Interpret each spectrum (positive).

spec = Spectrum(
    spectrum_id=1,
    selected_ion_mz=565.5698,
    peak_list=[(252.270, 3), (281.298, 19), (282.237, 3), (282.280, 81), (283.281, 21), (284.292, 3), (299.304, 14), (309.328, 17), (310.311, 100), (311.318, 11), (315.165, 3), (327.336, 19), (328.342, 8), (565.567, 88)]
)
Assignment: Tentatively N-[2-(hexadecanoylamino)ethyl]octadecanamide, CCCCCCCCCCCCCCCCCC(=O)NCCNC(=O)CCCCCCCCCCCCCCC or a related isomer (C36H72N2O2, [M+H]+). This scan alone may not settle the call. RT = 7.4 min.
Chance of each structure for C36H72N2O2 [M+H]+: N-[2-(hexadecanoylamino)ethyl]octadecanamide, CCCCCCCCCCCCCCCCCC(=O)NCCNC(=O)CCCCCCCCCCCCCCC (69%); none of these (31%)
Peak assignments: 282.280: C18H36NO+; 299.304: C18H39N2O+; 309.328: C20H41N2+; 310.311: C20H40NO+; 327.336: C20H43N2O+; 565.567: C36H73N2O2+ (precursor)

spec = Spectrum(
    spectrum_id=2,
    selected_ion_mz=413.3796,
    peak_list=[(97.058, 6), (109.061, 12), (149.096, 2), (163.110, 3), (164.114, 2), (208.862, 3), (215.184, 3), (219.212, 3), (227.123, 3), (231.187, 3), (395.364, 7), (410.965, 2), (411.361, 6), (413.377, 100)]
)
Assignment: Ion formula probably C29H49O+. This scan alone may not settle the call. RT = 7.2 min

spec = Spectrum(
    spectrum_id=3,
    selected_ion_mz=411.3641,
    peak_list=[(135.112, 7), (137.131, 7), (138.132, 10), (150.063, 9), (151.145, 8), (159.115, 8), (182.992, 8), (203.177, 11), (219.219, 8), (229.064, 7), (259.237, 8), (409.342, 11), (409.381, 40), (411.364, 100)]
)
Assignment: Ion formula probably C29H47O+. This scan alone may not settle the call. RT = 6.6 min

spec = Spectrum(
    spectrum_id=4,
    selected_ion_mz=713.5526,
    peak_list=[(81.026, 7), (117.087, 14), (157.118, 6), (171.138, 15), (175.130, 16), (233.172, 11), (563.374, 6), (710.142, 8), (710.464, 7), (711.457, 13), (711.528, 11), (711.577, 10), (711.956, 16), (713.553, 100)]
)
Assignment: No confident formula. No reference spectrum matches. RT = 6.8 min

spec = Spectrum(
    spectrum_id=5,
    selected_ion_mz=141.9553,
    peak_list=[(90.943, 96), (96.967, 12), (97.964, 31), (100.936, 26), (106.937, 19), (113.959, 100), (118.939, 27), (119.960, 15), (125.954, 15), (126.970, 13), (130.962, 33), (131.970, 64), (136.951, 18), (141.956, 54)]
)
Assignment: Likely inorganic or metal-containing ion. RT = 7.5 min

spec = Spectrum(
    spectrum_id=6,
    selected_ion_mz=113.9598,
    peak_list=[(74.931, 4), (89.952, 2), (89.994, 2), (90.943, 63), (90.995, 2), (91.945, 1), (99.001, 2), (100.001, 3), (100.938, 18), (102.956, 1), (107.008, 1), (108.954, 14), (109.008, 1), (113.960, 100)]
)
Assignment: Likely inorganic or metal-containing ion. This scan alone may not settle the call. RT = 7.5 min

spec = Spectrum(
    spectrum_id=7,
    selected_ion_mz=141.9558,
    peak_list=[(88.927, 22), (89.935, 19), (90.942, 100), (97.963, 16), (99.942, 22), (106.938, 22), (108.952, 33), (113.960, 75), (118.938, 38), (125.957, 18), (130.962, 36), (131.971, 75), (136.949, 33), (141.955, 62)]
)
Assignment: Likely inorganic or metal-containing ion. RT = 7.6 min

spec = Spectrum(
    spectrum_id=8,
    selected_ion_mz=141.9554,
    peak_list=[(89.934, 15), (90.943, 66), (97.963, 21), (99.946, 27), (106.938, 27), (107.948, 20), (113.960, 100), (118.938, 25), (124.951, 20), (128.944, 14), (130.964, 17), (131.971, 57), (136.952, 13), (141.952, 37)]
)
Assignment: Likely inorganic or metal-containing ion. RT = 7.6 min

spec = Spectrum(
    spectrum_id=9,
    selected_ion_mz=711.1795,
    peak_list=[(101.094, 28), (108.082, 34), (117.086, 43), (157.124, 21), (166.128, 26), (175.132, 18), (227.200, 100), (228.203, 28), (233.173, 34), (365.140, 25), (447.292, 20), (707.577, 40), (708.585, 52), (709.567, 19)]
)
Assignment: By mass alone: 108.082 C7H10N+. No confident formula. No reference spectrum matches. RT = 7.2 min

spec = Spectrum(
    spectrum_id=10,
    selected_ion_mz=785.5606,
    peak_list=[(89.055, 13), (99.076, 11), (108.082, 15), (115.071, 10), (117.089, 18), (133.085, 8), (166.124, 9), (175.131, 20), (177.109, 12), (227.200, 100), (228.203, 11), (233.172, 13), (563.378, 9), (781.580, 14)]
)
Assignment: By mass alone: 166.124 C10H16NO+, 108.082 C7H10N+. No confident formula. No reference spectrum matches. RT = 7.1 min

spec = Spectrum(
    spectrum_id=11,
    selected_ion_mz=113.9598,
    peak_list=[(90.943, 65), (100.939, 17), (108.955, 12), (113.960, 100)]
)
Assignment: Likely inorganic or metal-containing ion. RT = 7.6 min

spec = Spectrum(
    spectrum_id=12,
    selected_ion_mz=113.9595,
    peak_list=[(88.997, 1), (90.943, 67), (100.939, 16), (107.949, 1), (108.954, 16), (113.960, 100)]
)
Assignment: Likely inorganic or metal-containing ion. RT = 7.6 min

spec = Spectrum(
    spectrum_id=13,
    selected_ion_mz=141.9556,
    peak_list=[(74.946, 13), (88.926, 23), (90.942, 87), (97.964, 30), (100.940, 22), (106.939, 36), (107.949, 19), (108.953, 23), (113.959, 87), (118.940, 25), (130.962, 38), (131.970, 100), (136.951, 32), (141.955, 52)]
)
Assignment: Likely inorganic or metal-containing ion. RT = 7.6 min

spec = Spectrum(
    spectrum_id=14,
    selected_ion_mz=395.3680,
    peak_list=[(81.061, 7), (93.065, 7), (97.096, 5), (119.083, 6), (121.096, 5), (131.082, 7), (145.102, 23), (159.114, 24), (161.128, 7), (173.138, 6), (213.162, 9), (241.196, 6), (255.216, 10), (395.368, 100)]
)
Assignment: Ion formula probably C29H47+. This scan alone may not settle the call. RT = 6.7 min

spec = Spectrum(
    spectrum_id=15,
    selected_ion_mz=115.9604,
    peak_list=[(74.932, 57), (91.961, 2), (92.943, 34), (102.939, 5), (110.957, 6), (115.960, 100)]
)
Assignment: Likely inorganic or metal-containing ion. RT = 7.5 min

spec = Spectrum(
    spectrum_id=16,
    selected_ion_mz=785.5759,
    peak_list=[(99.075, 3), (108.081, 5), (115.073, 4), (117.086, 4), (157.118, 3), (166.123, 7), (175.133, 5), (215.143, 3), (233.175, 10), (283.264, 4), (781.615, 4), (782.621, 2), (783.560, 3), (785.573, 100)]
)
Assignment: Ion formula probably C43H82N2O8P+. Another ion of the same compound would help confirm this. RT = 6.8 min.
Peak assignments: 108.081: C7H10N+; 166.123: C10H16NO+; 175.133: C9H19O3+; 215.143: C15H19O+; 283.264: C18H35O2+; 785.573: C43H82N2O8P+ (precursor)

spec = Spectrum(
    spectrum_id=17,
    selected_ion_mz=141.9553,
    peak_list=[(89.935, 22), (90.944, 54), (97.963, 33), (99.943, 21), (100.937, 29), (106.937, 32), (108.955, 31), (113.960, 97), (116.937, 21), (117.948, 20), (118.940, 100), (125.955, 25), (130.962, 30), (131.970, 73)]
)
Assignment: Likely inorganic or metal-containing ion. RT = 7.6 min

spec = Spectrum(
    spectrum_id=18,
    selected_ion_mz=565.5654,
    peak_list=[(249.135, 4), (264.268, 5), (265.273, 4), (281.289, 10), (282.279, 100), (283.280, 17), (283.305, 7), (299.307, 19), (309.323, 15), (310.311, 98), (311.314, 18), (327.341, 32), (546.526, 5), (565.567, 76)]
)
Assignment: Likely N-[2-(hexadecanoylamino)ethyl]octadecanamide, CCCCCCCCCCCCCCCCCC(=O)NCCNC(=O)CCCCCCCCCCCCCCC or a close isomer (C36H72N2O2, [M+H]+). RT = 7.4 min.
Chance of each structure for C36H72N2O2 [M+H]+: N-[2-(hexadecanoylamino)ethyl]octadecanamide, CCCCCCCCCCCCCCCCCC(=O)NCCNC(=O)CCCCCCCCCCCCCCC (71%); none of these (29%)
Peak assignments: 264.268: C18H34N+; 282.279: C18H36NO+; 299.307: C18H39N2O+; 309.323: C20H41N2+; 310.311: C20H40NO+; 565.567: C36H73N2O2+ (precursor)

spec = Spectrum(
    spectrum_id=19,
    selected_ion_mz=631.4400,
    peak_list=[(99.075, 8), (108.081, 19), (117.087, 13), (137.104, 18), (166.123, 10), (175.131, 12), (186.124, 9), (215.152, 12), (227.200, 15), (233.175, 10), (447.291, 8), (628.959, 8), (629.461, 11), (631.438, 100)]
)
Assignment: By mass alone: 166.123 C10H16NO+, 108.081 C7H10N+. No confident formula. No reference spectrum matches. RT = 7.4 min

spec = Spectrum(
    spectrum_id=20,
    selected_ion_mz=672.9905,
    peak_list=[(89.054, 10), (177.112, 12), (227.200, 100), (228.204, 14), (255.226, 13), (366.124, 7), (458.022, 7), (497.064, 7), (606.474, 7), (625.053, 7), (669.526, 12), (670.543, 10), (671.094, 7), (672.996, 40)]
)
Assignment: No confident formula. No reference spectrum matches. RT = 7.3 min

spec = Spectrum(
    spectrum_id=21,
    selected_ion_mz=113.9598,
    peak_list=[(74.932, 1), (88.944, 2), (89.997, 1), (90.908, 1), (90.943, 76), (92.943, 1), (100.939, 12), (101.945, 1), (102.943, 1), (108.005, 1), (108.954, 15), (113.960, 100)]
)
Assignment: Likely inorganic or metal-containing ion. RT = 7.6 min

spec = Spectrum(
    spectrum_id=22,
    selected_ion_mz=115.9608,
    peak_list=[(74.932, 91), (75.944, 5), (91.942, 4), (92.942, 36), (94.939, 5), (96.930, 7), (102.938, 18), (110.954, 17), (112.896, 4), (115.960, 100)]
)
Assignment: Likely inorganic or metal-containing ion. RT = 7.5 min

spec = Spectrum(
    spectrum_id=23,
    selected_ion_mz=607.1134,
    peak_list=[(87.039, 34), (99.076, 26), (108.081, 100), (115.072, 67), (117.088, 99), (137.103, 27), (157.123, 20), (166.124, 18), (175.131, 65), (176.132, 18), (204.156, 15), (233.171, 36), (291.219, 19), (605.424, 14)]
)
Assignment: By mass alone: 157.123 C9H17O2+, 108.081 C7H10N+. No confident formula. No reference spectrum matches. RT = 7.1 min

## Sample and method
Sample origin: Homo sapiens
Acquired on: maXis
Sample metadata: clinical group: healthy; material: skin
Dataset: DrugMetabolism
